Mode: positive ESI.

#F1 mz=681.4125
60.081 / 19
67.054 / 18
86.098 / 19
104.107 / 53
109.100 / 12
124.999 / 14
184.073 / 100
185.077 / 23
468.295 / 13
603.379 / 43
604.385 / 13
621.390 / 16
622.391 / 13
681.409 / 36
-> Mass differences fit C2H4O2 to 621.390. Low-mass fragments fit 104.107 C5H14NO+, 67.054 C5H7+, 60.081 C3H10N+. RT = 6.6 min

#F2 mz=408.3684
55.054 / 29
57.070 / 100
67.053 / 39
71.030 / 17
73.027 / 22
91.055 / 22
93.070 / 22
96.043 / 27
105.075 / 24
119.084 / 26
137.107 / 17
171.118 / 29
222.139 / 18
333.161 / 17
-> Ion formula probably C22H50NO5+. A better scan would help confirm this. RT = 6.4 min

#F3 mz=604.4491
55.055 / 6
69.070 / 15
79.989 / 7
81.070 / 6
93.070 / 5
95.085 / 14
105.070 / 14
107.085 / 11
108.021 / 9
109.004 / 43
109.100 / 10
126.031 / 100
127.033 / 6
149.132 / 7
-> Low-mass fragments fit 149.132 C11H17+, 109.100 C8H13+, 107.085 C8H11+, 105.070 C8H9+, 95.085 C7H11+, 93.070 C7H9+, 81.070 C6H9+, 69.070 C5H9+, 55.055 C4H7+. Formula candidates: C36H63NO4P+ 0.19. RT = 6.4 min

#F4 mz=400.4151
55.054 / 18 [C4H7+]
56.050 / 32
57.070 / 100 [C4H9+]
69.069 / 8
71.048 / 9
71.085 / 33 [C5H11+]
74.060 / 41
75.061 / 9
79.054 / 11 [C6H7+]
81.002 / 8
85.099 / 8
95.084 / 11
174.036 / 11
215.030 / 10
-> Ion formula probably C25H54NO2+. Confidence 0.75. RT = 6.6 min

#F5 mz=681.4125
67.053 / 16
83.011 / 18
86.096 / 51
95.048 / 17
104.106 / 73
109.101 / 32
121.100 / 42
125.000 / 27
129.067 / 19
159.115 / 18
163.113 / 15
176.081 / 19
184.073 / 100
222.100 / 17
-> Low-mass fragments fit 121.100 C9H13+, 109.101 C8H13+, 104.106 C5H14NO+, 86.096 C5H12N+. RT = 6.6 min

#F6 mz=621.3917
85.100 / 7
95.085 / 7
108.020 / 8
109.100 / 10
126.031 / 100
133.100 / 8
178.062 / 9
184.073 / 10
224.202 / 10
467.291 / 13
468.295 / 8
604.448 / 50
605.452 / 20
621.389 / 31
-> Low-mass fragments fit 95.085 C7H11+. RT = 6.4 min

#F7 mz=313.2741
55.018 / 20 [C3H3O+]
55.054 / 69 [C4H7+]
57.034 / 43 [C3H5O+]
57.070 / 100 [C4H9+]
83.085 / 14 [C6H11+]
91.054 / 28 [C7H7+]
103.054 / 15 [C8H7+]
105.069 / 47 [C8H9+]
119.086 / 37 [C9H11+]
128.061 / 20
131.084 / 15
141.069 / 16
143.087 / 16
155.084 / 15
-> Ion formula probably C19H37O3+. Confidence 0.83. RT = 6.3 min

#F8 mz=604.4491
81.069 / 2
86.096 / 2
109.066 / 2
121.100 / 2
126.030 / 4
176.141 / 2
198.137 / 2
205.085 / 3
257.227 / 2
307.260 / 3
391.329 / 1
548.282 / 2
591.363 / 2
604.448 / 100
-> Low-mass fragments fit 86.096 C5H12N+, 81.069 C6H9+. RT = 6.4 min

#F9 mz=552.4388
57.070 / 3
60.081 / 15 [C3H10N+]
71.085 / 3
86.096 / 37 [C5H12N+]
87.099 / 3
104.107 / 100 [C5H14NO+]
105.110 / 7
124.999 / 9
126.002 / 2
166.061 / 7
184.073 / 26 [C5H15NO4P+]
185.076 / 4
-> Tentatively the lipid LPC O-21:0 (C29H62NO6P, [M+H]+). Confidence 0.67. RT = 6.9 min

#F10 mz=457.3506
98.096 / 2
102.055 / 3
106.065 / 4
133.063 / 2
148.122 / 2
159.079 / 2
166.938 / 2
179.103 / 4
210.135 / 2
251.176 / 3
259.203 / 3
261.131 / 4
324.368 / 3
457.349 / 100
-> Ion formula probably C24H50NaO6+. Another ion of the same compound would help confirm this. RT = 6.2 min

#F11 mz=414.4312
57.070 / 100 [C4H9+]
74.060 / 71 [C3H8NO+]
81.071 / 5 [C6H9+]
86.096 / 6 [C5H12N+]
93.011 / 14
117.069 / 14
119.085 / 12
120.087 / 13
131.975 / 5
132.080 / 4
170.097 / 12
172.111 / 14
181.098 / 10
192.092 / 7
-> Ion formula probably C26H56NO2+. A better scan would help confirm this. Confidence 0.83. RT = 7.0 min

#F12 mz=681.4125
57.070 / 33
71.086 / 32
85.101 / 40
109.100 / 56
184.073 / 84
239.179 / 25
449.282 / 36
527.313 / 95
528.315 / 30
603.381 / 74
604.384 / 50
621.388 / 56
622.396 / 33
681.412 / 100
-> Mass differences fit C2H4O2 to 621.388. Low-mass fragments fit 109.100 C8H13+, 85.101 C6H13+, 71.086 C5H11+, 57.070 C4H9+. RT = 6.6 min

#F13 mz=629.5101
55.018 / 16 [C3H3O+]
55.055 / 17 [C4H7+]
56.049 / 22 [C3H6N+]
69.070 / 28 [C5H9+]
70.065 / 43 [C4H8N+]
74.060 / 29 [C3H8NO+]
86.060 / 51 [C4H8NO+]
93.069 / 20 [C7H9+]
113.070 / 100 [C5H9N2O+]
114.054 / 48 [C5H8NO2+]
114.073 / 19
131.080 / 39
132.064 / 25
205.099 / 14
-> Likely formula C35H68N2O7 ([M+H]+, ion C35H69N2O7+). A better scan would help confirm this. Confidence 0.88. RT = 6.4 min

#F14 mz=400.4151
55.054 / 25 [C4H7+]
56.050 / 24
57.034 / 28 [C3H5O+]
57.070 / 100 [C4H9+]
73.027 / 10
74.060 / 48
79.053 / 26 [C6H7+]
91.054 / 7
105.070 / 28
145.085 / 28
165.020 / 16
176.044 / 17
199.074 / 8
299.159 / 21
-> Ion formula probably C25H54NO2+. Confidence 0.79. RT = 6.7 min

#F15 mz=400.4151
56.050 / 56 [C3H6N+]
57.034 / 30 [C3H5O+]
57.069 / 100 [C4H9+]
59.048 / 25 [C3H7O+]
74.060 / 21 [C3H8NO+]
75.063 / 11
77.039 / 22
79.054 / 19 [C6H7+]
81.061 / 17
81.071 / 13 [C6H9+]
123.044 / 14
132.088 / 14
141.067 / 17
148.106 / 28
-> Ion formula probably C25H54NO2+. Confidence 0.79. RT = 6.7 min.
Ranked candidates for C25H50O2 [M+NH4]+: Pentacosanoic acid, CCCCCCCCCCCCCCCCCCCCCCCCC(=O)O, p=30% | Stearyl heptanoate, CCCCCCCCCCCCCCCCCCOC(=O)CCCCCC, p=6% | not listed, p=64%

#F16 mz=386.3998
55.054 / 16 [C4H7+]
56.049 / 24 [C3H6N+]
57.070 / 65 [C4H9+]
71.086 / 31 [C5H11+]
74.060 / 100 [C3H8NO+]
80.048 / 12
86.105 / 15
104.105 / 16
120.080 / 15
209.129 / 11
216.137 / 11
226.153 / 16
281.943 / 19
342.283 / 15
-> Ion formula probably C24H52NO2+. Confidence 0.73. RT = 6.2 min.
Ranked candidates for C24H48O2 [M+NH4]+: lignoceric acid, CCCCCCCCCCCCCCCCCCCCCCCC(=O)O, p=25% | Lauryl laurate, CCCCCCCCCCCCOC(=O)CCCCCCCCCCC, p=5% | Ethyl docosanoate, CCCCCCCCCCCCCCCCCCCCCC(=O)OCC, p=4% | not listed, p=66%

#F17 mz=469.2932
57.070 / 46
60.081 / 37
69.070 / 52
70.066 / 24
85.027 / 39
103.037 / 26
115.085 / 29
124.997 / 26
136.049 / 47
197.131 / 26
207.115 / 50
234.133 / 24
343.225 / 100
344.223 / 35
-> Low-mass fragments fit 70.066 C4H8N+, 69.070 C5H9+, 60.081 C3H10N+, 57.070 C4H9+. RT = 6.3 min

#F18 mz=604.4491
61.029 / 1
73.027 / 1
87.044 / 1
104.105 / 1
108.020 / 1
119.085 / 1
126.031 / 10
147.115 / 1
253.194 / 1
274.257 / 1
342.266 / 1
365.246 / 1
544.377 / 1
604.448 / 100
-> Low-mass fragments fit 119.085 C9H11+, 87.044 C4H7O2+, 73.027 C3H5O2+. RT = 6.2 min

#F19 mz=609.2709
186.154 / 1
369.335 / 1
432.189 / 1
515.243 / 1
531.240 / 4 [C33H31N4O3+ (loss of C2H6O3)]
532.242 / 2
549.244 / 2
559.230 / 2
577.242 / 1 [C34H33N4O5+ (loss of CH4O)]
591.260 / 13 [C35H35N4O5+ (loss of H2O)]
592.261 / 5
593.260 / 3
593.559 / 1
609.271 / 100 [C35H37N4O6+ (precursor)]
-> Likely formula C35H36N4O6 ([M+H]+, ion C35H37N4O6+). Class: Tetrapyrroles and derivatives. Confidence 0.80. RT = 6.7 min.
Ranked candidates for C35H36N4O6 [M+H]+: CCC1(C)C(=O)c2cc3[nH]c(cc4nc(c5c6[nH]c(cc1n2)c(C)c6C(=O)C5)C(CCC(=O)OC)C4C)c(C)c3C=CC(=O)O, p=11% | not listed, p=89%

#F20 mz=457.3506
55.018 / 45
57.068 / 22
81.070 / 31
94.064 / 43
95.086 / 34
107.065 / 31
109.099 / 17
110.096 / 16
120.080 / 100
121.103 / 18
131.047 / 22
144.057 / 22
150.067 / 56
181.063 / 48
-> Low-mass fragments fit 120.080 C8H10N+, 110.096 C7H12N+, 94.064 C6H8N+, 81.070 C6H9+, 55.018 C3H3O+. RT = 6.2 min

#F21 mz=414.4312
55.054 / 32 [C4H7+]
56.050 / 58 [C3H6N+]
57.033 / 64 [C3H5O+]
57.070 / 81 [C4H9+]
71.086 / 43 [C5H11+]
74.060 / 100 [C3H8NO+]
81.068 / 10
91.053 / 24
98.097 / 31 [C6H12N+]
103.052 / 21
104.062 / 14
107.985 / 13
119.087 / 12
144.094 / 14
-> Ion formula probably C26H56NO2+. A better scan would help confirm this. Confidence 0.84. RT = 7.0 min

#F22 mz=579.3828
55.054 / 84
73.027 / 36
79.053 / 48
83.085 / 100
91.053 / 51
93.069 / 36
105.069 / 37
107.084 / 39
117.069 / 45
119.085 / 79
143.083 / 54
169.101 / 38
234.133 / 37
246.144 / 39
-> Ion formula probably C40H51O3+. Another ion of the same compound would help confirm this. RT = 6.8 min

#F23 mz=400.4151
52.940 / 15
55.054 / 20 [C4H7+]
57.034 / 16 [C3H5O+]
57.070 / 100 [C4H9+]
58.065 / 16 [C3H8N+]
58.072 / 15
74.060 / 39 [C3H8NO+]
81.068 / 11
117.072 / 13
131.085 / 19
168.091 / 10
169.101 / 10
191.082 / 17
204.094 / 10
-> Ion formula probably C25H54NO2+. Confidence 0.74. RT = 6.7 min.
Ranked candidates for C25H50O2 [M+NH4]+: Pentacosanoic acid, CCCCCCCCCCCCCCCCCCCCCCCCC(=O)O, p=24% | Stearyl heptanoate, CCCCCCCCCCCCCCCCCCOC(=O)CCCCCC, p=3% | Methyl tetracosanoate, CCCCCCCCCCCCCCCCCCCCCCCC(=O)OC, p=3% | not listed, p=70%

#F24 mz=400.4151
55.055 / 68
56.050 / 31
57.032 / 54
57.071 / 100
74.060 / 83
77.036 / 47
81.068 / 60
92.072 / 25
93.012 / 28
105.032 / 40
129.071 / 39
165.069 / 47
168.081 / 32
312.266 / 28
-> Ion formula probably C25H54NO2+. RT = 6.4 min

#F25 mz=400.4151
55.054 / 6 [C4H7+]
56.049 / 26 [C3H6N+]
57.070 / 100 [C4H9+]
74.060 / 47 [C3H8NO+]
75.001 / 7
81.070 / 6 [C6H9+]
83.049 / 7 [C5H7O+]
87.950 / 10
91.054 / 6
103.052 / 6
109.065 / 7
135.080 / 7
147.102 / 9
151.075 / 5
-> Ion formula probably C25H54NO2+. Confidence 0.60. RT = 6.6 min.
Ranked candidates for C25H50O2 [M+NH4]+: Stearyl heptanoate, CCCCCCCCCCCCCCCCCCOC(=O)CCCCCC, p=9% | Methyl tetracosanoate, CCCCCCCCCCCCCCCCCCCCCCCC(=O)OC, p=5% | heptyl octadecanoate, CCCCCCCCCCCCCCCCCC(=O)OCCCCCCC, p=3% | tridecyl dodecanoate, CCCCCCCCCCCCCOC(=O)CCCCCCCCCCC, p=3% | not listed, p=80%

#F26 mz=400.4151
56.050 / 9 [C3H6N+]
57.034 / 6 [C3H5O+]
57.069 / 26 [C4H9+]
67.054 / 10 [C5H7+]
74.060 / 100 [C3H8NO+]
85.100 / 6
91.054 / 14
116.025 / 5
173.077 / 5
192.062 / 5
204.144 / 8
245.191 / 6
294.048 / 5
327.209 / 6
-> Ion formula probably C25H54NO2+. Confidence 0.69. RT = 6.4 min

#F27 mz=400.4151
56.050 / 23 [C3H6N+]
57.070 / 76 [C4H9+]
58.039 / 9
71.086 / 19 [C5H11+]
74.060 / 100 [C3H8NO+]
81.069 / 11 [C6H9+]
86.096 / 14 [C5H12N+]
102.072 / 13
109.064 / 8
144.017 / 10
161.130 / 12
199.147 / 9
220.124 / 10
225.165 / 16
-> Ion formula probably C25H54NO2+. Confidence 0.79. RT = 6.7 min.
Ranked candidates for C25H50O2 [M+NH4]+: Pentacosanoic acid, CCCCCCCCCCCCCCCCCCCCCCCCC(=O)O, p=30% | Stearyl heptanoate, CCCCCCCCCCCCCCCCCCOC(=O)CCCCCC, p=3% | not listed, p=67%

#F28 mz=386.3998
55.054 / 14 [C4H7+]
56.049 / 45 [C3H6N+]
57.070 / 100 [C4H9+]
74.061 / 77 [C3H8NO+]
91.054 / 21
105.068 / 16
119.047 / 11
119.085 / 10
129.070 / 48
132.079 / 27
135.064 / 15
146.059 / 15
158.096 / 11
319.312 / 16
-> Composition C24H52NO2+; not identified further. A better scan would help confirm this. Confidence 0.92. RT = 6.2 min.
Ranked candidates for C24H48O2 [M+NH4]+: lignoceric acid, CCCCCCCCCCCCCCCCCCCCCCCC(=O)O, p=17% | Lauryl laurate, CCCCCCCCCCCCOC(=O)CCCCCCCCCCC, p=6% | Ethyl docosanoate, CCCCCCCCCCCCCCCCCCCCCC(=O)OCC, p=3% | not listed, p=74%

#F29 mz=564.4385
55.054 / 19 [C4H7+]
60.081 / 45 [C3H10N+]
67.054 / 29 [C5H7+]
69.070 / 27 [C5H9+]
71.073 / 13
81.070 / 13 [C6H9+]
86.096 / 86 [C5H12N+]
87.099 / 10
98.983 / 9
104.107 / 100 [C5H14NO+]
104.968 / 23
124.998 / 59
166.060 / 11
184.074 / 15
-> Probably LPC O-22:1, C30H62NO6P, as [M+H]+. Confidence 0.75. RT = 6.4 min

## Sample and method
Sample origin: Tunicata
Instrument: 6545 Q-TOF LC/MS
Preparation in this study: Tunicate extracts, some SPE fractions, analysed on an Agilent 6545 Q-TOF LC/MS.
This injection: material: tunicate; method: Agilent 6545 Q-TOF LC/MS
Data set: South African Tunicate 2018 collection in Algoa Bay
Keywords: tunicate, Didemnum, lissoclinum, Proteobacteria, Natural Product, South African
